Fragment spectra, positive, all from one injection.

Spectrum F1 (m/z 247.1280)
[56.0497,6] C3H6N+|[70.0652,6] C4H8N+|[72.0807,6] C4H10N+|[86.0963,39] C5H12N+|[88.0392,26] C3H6NO2+|
[104.0528,19]|[112.8957,5]|[114.0913,12] C6H12NO+|[116.0705,32] C5H10NO2+|[117.0695,5] C9H9+|
[126.9127,5]|[132.1017,68] C6H14NO2+|[136.0758,8] C8H10NO+|[141.1019,19] C7H13N2O+|[166.0862,16] C9H12NO2+|
[183.1136,7]|[187.1072,18] C8H15N2O3+|[201.1232,100] C9H17N2O3+|[207.0438,43]|[212.0910,21] C10H14NO4+|
[219.0771,12]|[229.0864,8]|[229.1184,6] C10H17N2O4+|[247.1302,15] C10H19N2O5+ precursor
-> Tentatively aspartylleucine, CC(C)CC(NC(=O)C(N)CC(=O)O)C(=O)O or a related isomer (C10H18N2O5, [M+H]+). Estimated probability 0.58. RT = 7.7 min.
Candidates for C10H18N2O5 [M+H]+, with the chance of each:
aspartylleucine, CC(C)CC(NC(=O)C(N)CC(=O)O)C(=O)O (0.58)
Asp-Ile, CCC(C)C(NC(=O)C(N)CC(=O)O)C(=O)O (0.11)
not listed (0.31)

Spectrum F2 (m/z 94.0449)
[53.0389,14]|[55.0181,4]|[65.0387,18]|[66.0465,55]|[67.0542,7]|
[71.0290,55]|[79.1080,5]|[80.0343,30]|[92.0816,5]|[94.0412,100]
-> Unassigned. RT = 7.8 min

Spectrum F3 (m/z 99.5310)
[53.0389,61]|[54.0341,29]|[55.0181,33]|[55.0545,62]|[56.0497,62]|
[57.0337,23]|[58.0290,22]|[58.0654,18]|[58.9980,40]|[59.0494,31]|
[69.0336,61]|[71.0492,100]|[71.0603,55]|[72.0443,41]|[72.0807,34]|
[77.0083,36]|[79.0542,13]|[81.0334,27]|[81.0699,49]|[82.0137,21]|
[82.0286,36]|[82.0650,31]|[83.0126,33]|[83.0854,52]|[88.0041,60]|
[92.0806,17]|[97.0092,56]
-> No confident match or formula. RT = 7.8 min

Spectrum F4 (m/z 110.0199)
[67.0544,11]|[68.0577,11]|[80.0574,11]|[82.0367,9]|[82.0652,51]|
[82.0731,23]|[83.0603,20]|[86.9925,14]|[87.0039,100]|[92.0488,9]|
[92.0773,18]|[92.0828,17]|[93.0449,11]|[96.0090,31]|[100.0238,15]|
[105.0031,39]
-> Likely magnesium adduct ion: MgC2H4N3O+. This scan alone may not settle the call. Estimated probability 0.90. RT = 7.8 min

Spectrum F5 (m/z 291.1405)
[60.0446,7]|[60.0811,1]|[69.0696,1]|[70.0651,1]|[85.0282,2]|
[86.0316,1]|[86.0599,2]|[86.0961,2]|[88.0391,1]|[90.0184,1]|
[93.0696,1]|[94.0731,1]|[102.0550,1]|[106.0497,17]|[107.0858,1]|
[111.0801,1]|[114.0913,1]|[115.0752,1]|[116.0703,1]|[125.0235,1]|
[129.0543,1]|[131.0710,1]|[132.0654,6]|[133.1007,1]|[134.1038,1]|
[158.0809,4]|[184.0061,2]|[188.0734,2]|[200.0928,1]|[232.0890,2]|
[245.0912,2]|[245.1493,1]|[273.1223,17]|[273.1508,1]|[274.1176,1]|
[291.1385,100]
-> Low-mass fragments fit 158.0809 C7H12NO3+, 111.0801 C7H11O+, 93.0696 C7H9+, 88.0391 C3H6NO2+, 86.0961 C5H12N+, 86.0599 C4H8NO+, 85.0282 C4H5O2+, 69.0696 C5H9+, 60.0811 C3H10N+, 60.0446 C2H6NO+. RT = 7.9 min

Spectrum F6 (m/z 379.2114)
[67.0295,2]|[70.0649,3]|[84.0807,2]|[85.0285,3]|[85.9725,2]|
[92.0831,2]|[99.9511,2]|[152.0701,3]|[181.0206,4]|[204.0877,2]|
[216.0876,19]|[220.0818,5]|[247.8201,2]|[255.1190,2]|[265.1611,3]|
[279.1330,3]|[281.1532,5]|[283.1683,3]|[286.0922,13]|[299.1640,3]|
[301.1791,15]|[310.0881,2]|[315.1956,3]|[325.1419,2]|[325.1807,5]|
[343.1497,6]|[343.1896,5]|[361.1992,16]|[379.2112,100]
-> Losses from the precursor: 2 H2O to 343.1896, 3 H2O to 325.1807, CH2O2 + H2O to 315.1956. Low-mass fragments fit 152.0701 C8H10NO2+, 85.0285 C4H5O2+, 84.0807 C5H10N+, 70.0649 C4H8N+, 67.0295 C3H3N2+. RT = 7.9 min

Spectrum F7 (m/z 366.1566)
[70.0650,8] C4H8N+|[77.0054,7] C2H5OS+|[85.0281,6] C4H5O2+|[88.0390,21] C3H6NO2+|[93.0698,16] C7H9+|
[94.0320,7] C2H8NOS+|[107.0852,10] C8H11+|[110.0710,12]|[122.0270,11] C3H8NO2S+|[126.0549,36] C6H8NO2+|
[130.0495,12] C5H8NO3+|[135.0801,12] C9H11O+|[138.0219,9] C3H8NO3S+|[138.0547,41] C7H8NO2+|[144.0654,100] C6H10NO3+|
[151.1117,6] C10H15O+|[153.0906,27] C9H13O2+|[155.0694,6] C8H11O3+|[156.0768,12]|[158.0267,8] C6H8NO2S+|
[162.0217,10] C5H8NO3S+|[168.0657,22] C8H10NO3+|[171.1008,18] C9H15O3+|[176.0375,20] C6H10NO3S+|[186.0760,26] C8H12NO4+|
[191.1068,8] C12H15O2+|[194.0478,13] C6H12NO4S+|[204.0864,24] C8H14NO5+|[209.1172,16] C12H17O3+|[227.1279,21] C12H19O4+|
[235.0821,16]|[245.1376,8] C12H21O5+|[294.1679,7]|[330.1369,6] C15H24NO5S+|[331.1205,6] C15H23O6S+|
[348.1488,17]
-> Ion formula probably C15H28NO7S+. This scan alone may not settle the call. Estimated probability 0.80. RT = 7.9 min

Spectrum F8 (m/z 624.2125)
[107.0489,4] C7H7O+|[126.0218,100] C2H8NO3S+|[133.0646,7] C9H9O+|[157.0646,6] C11H9O+|[196.0268,4] C5H10NO5S+|
[197.1322,3]|[208.0632,7] C7H14NO4S+|[221.1319,5] C17H17+|[223.1111,5] C16H15O+|[235.1114,4]|
[237.1266,5] C17H17O+|[239.1421,9] C17H19O+|[257.1540,6] C17H21O2+|[265.1587,4] C19H21O+|[297.2210,6] C21H29O+|
[301.1932,5]|[305.1876,5]|[311.1788,12] C24H23+|[317.1893,11] C23H25O+|[319.2043,10] C23H27O+|
[329.1890,50] C24H25O+|[335.1993,16] C23H27O2+|[337.2150,4] C23H29O2+|[347.1997,69] C24H27O2+|[353.2128,7] C20H33O3S+|
[365.2102,27] C24H29O3+|[382.1661,8] C23H28NS2+|[383.2197,9] C24H31O4+|[401.2305,4] C24H33O5+|[454.2055,5] C22H32NO9+|
[460.2134,19] C25H34NO5S+|[472.2142,28]|[478.2242,14] C25H36NO6S+|[490.2252,22]|[508.2356,15]|
[526.2454,10] C26H40NO8S+
-> Ion C26H42NO12S2+, likely [M+H]+ of C26H41NO12S2; structure open. Estimated probability 0.81. RT = 7.9 min

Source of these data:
Species: Homo sapiens
Material: meconium
Method: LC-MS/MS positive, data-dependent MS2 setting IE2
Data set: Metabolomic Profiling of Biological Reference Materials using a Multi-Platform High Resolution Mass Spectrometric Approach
